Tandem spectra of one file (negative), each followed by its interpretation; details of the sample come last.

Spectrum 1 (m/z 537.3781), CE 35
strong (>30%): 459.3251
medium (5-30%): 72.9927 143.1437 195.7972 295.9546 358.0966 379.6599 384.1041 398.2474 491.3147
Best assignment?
Not annotated. The spectrum may be mixed. Elutes at 3.1 min.

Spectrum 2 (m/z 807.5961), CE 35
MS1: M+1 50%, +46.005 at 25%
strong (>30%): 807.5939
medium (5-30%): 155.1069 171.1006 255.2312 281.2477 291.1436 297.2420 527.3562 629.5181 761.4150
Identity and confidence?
Ion formula probably C47H83O10-. A better scan would help confirm this. Elutes at 3.1 min.
Fragment ions: m/z 807.5939 C47H83O10- precursor; m/z 527.3562 C29H51O8-; m/z 297.2420 C18H33O3-; m/z 291.1436 C13H23O7-; m/z 281.2477 C18H33O2-; m/z 255.2312 C16H31O2-; m/z 155.1069 C9H15O2-

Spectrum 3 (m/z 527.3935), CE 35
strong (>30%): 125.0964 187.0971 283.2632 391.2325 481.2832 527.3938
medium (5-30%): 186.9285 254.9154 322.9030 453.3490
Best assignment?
The ion is C30H55O7-. The spectrum may be mixed. Elutes at 3.2 min.

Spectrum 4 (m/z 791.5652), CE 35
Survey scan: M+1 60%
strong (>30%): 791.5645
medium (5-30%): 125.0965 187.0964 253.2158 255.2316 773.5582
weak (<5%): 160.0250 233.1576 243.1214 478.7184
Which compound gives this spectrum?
Ion formula probably C46H79O10-. Elutes at 3.2 min.
Fragment ions: m/z 791.5645 C46H79O10- precursor; m/z 255.2316 C16H31O2-; m/z 253.2158 C16H29O2-; m/z 187.0964 C9H15O4-; m/z 125.0965 C8H13O-

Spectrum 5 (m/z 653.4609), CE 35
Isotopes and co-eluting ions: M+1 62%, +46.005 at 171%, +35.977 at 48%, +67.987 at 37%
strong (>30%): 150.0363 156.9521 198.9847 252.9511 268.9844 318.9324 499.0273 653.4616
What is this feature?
The ion is C37H65O9-. A better scan would help confirm this. Much of the strong signal is not assigned to this ion. Elutes at 3.2 min.

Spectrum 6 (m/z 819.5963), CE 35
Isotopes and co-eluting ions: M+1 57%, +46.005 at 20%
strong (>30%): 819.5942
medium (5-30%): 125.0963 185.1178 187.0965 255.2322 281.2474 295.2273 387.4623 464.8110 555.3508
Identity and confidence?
The ion is C48H83O10-. A better scan would help confirm this. Elutes at 3.2 min.

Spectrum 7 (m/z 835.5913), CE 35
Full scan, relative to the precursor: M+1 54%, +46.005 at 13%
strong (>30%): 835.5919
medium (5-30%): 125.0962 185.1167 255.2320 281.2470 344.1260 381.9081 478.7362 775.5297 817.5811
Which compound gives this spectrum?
Unassigned. Elutes at 3.2 min.

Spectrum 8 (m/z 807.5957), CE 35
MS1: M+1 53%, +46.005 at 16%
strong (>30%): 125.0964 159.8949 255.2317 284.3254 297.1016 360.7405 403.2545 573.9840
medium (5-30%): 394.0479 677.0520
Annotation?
Ion formula probably C47H83O10-. A better scan would help confirm this. Much of the strong signal is not assigned to this ion. Elutes at 3.2 min.

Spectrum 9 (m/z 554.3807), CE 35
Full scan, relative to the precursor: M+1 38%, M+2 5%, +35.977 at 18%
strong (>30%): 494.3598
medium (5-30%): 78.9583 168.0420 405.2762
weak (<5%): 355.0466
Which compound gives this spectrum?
Tentatively the lipid LPC O-18:0 (C26H56NO6P, [M+HCOO]-). Elutes at 3.2 min.
Fragment ions: m/z 494.3598 C25H53NO6P-; m/z 405.2762 C21H42O5P-; m/z 168.0420 C4H11NO4P-; m/z 78.9583 O3P-

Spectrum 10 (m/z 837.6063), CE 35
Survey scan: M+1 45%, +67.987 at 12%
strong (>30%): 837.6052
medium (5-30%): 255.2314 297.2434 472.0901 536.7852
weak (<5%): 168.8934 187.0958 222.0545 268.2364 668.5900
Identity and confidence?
Ion formula probably C48H85O11-. A better scan would help confirm this. Elutes at 3.2 min.

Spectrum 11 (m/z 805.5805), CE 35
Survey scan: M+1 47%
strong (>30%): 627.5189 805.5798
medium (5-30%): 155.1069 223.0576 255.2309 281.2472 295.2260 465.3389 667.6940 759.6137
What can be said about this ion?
Unassigned. Elutes at 3.2 min.

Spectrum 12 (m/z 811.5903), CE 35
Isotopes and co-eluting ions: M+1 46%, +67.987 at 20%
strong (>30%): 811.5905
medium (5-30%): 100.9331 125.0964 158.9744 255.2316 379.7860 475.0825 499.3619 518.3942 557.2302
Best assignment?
Ion formula probably C46H83O11-. A better scan would help confirm this. Elutes at 3.2 min.

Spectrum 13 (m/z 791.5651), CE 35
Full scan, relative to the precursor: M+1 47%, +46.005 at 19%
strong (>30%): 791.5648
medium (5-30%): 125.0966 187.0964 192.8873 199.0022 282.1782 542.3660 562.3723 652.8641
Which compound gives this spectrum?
The ion is C46H79O10-. A better scan would help confirm this. Elutes at 3.2 min.

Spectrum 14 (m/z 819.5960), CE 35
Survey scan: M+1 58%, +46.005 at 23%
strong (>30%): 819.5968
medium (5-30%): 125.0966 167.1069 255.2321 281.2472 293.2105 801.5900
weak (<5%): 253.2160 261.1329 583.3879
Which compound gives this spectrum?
Ion formula probably C48H83O10-. Elutes at 3.2 min.
Fragment ions: m/z 819.5968 C48H83O10- precursor; m/z 293.2105 C18H29O3-; m/z 281.2472 C18H33O2-; m/z 261.1329 C12H21O6-; m/z 255.2321 C16H31O2-; m/z 253.2160 C16H29O2-; m/z 167.1069 C10H15O2-; m/z 125.0966 C8H13O-

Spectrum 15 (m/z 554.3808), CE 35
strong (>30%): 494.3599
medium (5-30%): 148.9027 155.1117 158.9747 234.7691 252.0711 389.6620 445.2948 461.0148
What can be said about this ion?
Tentatively the lipid LPC O-18:0 (C26H56NO6P, [M+HCOO]-). A better scan would help confirm this. The spectrum may be mixed. Elutes at 3.2 min.
Fragment ions: m/z 494.3599 C25H53NO6P-

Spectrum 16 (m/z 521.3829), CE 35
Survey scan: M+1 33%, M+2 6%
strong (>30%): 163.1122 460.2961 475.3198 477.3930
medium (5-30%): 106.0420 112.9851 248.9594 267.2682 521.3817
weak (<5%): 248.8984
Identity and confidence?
Ion formula probably C31H53O6-. Elutes at 3.2 min.
Fragment ions: m/z 521.3817 C31H53O6- precursor; m/z 477.3930 C30H53O4-; m/z 267.2682 C18H35O-; m/z 163.1122 C11H15O-

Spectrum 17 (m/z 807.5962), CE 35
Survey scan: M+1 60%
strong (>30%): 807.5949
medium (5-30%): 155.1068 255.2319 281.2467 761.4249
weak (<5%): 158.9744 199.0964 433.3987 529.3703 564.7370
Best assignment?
Ion formula probably C47H83O10-. A better scan would help confirm this. Elutes at 3.2 min.
Fragment ions: m/z 807.5949 C47H83O10- precursor; m/z 529.3703 C29H53O8-; m/z 281.2467 C18H33O2-; m/z 255.2319 C16H31O2-; m/z 199.0964 C10H15O4-; m/z 155.1068 C9H15O2-

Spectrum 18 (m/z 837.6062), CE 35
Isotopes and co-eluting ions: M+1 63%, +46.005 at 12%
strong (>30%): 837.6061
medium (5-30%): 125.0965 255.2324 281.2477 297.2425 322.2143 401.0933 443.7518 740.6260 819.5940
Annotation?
Mass differences fit H2O to 819.5940. Elutes at 3.2 min.

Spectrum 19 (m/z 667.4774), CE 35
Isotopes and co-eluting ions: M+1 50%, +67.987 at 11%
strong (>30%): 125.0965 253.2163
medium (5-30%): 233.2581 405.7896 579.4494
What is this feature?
Ion formula probably C38H67O9-. A better scan would help confirm this. Elutes at 3.3 min.
Ranked candidates for C37H66O7 [M+HCOO]-: Bullatacin, CCCCCCCCCCC(O)C1CCC(C2CCC(C(O)CCCCCCCCCCC(O)CC3=CC(C)OC3=O)O2)O1, p=11%; other, p=89%
Fragment ions: m/z 253.2163 C16H29O2-; m/z 125.0965 C8H13O-

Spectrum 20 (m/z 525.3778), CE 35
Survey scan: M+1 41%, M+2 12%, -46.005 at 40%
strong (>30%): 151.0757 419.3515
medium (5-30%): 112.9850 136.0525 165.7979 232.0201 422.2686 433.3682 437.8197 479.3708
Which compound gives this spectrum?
Ion formula probably C30H53O7-. This ion alone may not settle the call. Elutes at 3.3 min.
Fragment ions: m/z 479.3708 C29H51O5-; m/z 419.3515 C27H47O3-; m/z 151.0757 C9H11O2-

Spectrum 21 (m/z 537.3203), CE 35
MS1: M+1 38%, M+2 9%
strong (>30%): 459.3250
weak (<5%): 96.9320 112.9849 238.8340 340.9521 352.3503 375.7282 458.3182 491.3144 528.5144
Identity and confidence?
Ranked ion formulas (unconfirmed): C33H45O6- 0.79. Under C33H45O6-: fragments: 491.3144 C32H43O4-, 459.3250 C32H43O2-. Elutes at 3.3 min.

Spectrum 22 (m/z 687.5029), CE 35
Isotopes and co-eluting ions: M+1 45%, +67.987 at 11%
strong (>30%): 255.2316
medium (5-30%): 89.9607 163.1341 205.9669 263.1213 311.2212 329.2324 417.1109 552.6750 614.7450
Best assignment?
Ion formula probably C38H71O10-. This ion alone may not settle the call. Elutes at 3.3 min.
Fragment ions: m/z 329.2324 C18H33O5-; m/z 311.2212 C18H31O4-; m/z 255.2316 C16H31O2-

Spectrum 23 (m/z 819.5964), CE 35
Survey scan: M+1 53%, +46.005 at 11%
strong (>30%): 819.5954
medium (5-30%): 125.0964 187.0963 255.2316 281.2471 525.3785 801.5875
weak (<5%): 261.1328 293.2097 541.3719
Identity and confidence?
The ion is C48H83O10-. Likely class: Glycerolipids. Elutes at 3.3 min.
Fragment ions: m/z 819.5954 C48H83O10- precursor; m/z 541.3719 C30H53O8-; m/z 293.2097 C18H29O3-; m/z 281.2471 C18H33O2-; m/z 261.1328 C12H21O6-; m/z 255.2316 C16H31O2-; m/z 187.0963 C9H15O4-; m/z 125.0964 C8H13O-

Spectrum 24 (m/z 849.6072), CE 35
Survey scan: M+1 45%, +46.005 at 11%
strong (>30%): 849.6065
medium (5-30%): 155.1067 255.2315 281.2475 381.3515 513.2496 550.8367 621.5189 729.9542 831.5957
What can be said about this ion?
Mass differences fit H2O to 831.5957. Elutes at 3.3 min.

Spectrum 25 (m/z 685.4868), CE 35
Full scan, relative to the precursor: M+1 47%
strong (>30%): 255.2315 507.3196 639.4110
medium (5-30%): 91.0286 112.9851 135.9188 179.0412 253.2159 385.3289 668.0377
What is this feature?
Ion formula probably C38H69O10-. Elutes at 3.3 min.

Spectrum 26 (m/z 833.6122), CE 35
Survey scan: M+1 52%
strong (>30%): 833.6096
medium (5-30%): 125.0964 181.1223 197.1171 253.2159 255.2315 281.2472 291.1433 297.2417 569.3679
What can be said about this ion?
Ion formula probably C49H85O10-. Elutes at 3.3 min.
Fragment ions: m/z 833.6096 C49H85O10- precursor; m/z 569.3679 C31H53O9-; m/z 297.2417 C18H33O3-; m/z 291.1433 C13H23O7-; m/z 281.2472 C18H33O2-; m/z 255.2315 C16H31O2-; m/z 253.2159 C16H29O2-; m/z 197.1171 C11H17O3-; m/z 181.1223 C11H17O2-; m/z 125.0964 C8H13O-

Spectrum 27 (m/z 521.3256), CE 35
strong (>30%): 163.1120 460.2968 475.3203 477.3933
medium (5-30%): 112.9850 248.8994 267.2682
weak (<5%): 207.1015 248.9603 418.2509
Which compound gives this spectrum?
Mass differences fit CH2O2 to 475.3203. The spectrum may be mixed. Elutes at 3.3 min.

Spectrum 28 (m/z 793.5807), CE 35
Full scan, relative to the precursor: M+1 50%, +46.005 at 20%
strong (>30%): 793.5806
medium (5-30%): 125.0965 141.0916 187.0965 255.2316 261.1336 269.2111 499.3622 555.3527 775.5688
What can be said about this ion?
Likely formula C46H82O10 ([M-H]-, ion C46H81O10-). Likely class: Glycerolipids. A better scan would help confirm this. Elutes at 3.3 min.
Fragment ions: m/z 793.5806 C46H81O10- precursor; m/z 775.5688 C46H79O9-; m/z 499.3622 C28H51O7-; m/z 269.2111 C16H29O3-; m/z 261.1336 C12H21O6-; m/z 255.2316 C16H31O2-; m/z 187.0965 C9H15O4-; m/z 141.0916 C8H13O2-; m/z 125.0965 C8H13O-

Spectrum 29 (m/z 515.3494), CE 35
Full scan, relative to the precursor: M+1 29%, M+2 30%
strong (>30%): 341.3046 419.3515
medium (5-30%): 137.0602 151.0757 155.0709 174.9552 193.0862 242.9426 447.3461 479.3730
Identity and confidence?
Ion formula probably C29H52ClO5-. Elutes at 3.3 min.
Fragment ions: m/z 479.3730 C29H51O5-; m/z 447.3461 C28H47O4-; m/z 419.3515 C27H47O3-; m/z 341.3046 C21H41O3-; m/z 193.0862 C11H13O3-; m/z 155.0709 C8H11O3-; m/z 151.0757 C9H11O2-; m/z 137.0602 C8H9O2-

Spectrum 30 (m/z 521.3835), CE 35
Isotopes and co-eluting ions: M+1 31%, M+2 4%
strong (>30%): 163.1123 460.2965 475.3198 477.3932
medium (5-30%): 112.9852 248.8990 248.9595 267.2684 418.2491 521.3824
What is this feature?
Ion formula probably C31H53O6-. Elutes at 3.3 min.
Fragment ions: m/z 521.3824 C31H53O6- precursor; m/z 477.3932 C30H53O4-; m/z 267.2684 C18H35O-; m/z 163.1123 C11H15O-

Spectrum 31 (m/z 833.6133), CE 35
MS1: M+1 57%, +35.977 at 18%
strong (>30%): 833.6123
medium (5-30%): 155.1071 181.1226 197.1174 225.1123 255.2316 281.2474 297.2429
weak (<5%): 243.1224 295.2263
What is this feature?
Ion formula probably C49H85O10-. Elutes at 3.4 min.
Fragment ions: m/z 833.6123 C49H85O10- precursor; m/z 295.2263 C18H31O3-; m/z 281.2474 C18H33O2-; m/z 255.2316 C16H31O2-; m/z 243.1224 C12H19O5-; m/z 225.1123 C12H17O4-; m/z 197.1174 C11H17O3-; m/z 181.1226 C11H17O2-; m/z 155.1071 C9H15O2-

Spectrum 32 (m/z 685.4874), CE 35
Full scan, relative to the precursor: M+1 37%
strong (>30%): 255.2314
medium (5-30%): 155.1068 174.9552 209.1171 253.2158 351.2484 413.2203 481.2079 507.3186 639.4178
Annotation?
Ion formula probably C38H69O10-. This ion alone may not settle the call. Elutes at 3.4 min.
Fragment ions: m/z 255.2314 C16H31O2-; m/z 253.2158 C16H29O2-; m/z 209.1171 C12H17O3-; m/z 155.1068 C9H15O2-

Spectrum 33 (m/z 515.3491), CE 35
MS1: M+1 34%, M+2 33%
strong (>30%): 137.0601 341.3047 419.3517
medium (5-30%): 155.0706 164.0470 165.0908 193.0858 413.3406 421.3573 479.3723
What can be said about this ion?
Ion formula probably C29H52ClO5-. Elutes at 3.4 min.
Fragment ions: m/z 479.3723 C29H51O5-; m/z 419.3517 C27H47O3-; m/z 413.3406 C28H45O2-; m/z 341.3047 C21H41O3-; m/z 193.0858 C11H13O3-; m/z 165.0908 C10H13O2-; m/z 164.0470 C9H8O3-•; m/z 155.0706 C8H11O3-; m/z 137.0601 C8H9O2-

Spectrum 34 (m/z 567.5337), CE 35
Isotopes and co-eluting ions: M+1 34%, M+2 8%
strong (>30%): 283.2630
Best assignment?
The ion is C36H71O4-. A better scan would help confirm this. Elutes at 3.4 min.
Fragment ions: m/z 283.2630 C18H35O2-

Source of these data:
Source: Homo sapiens
MS platform: Obitrap ID-X Tribrid
Clinical group: deceased body donor
Decomposition stage: Fresh
Time: 2-10 days (fresh, pre-placement)
Method: HILIC, negative ESI, metabolomics
Material: tibial bone
Study: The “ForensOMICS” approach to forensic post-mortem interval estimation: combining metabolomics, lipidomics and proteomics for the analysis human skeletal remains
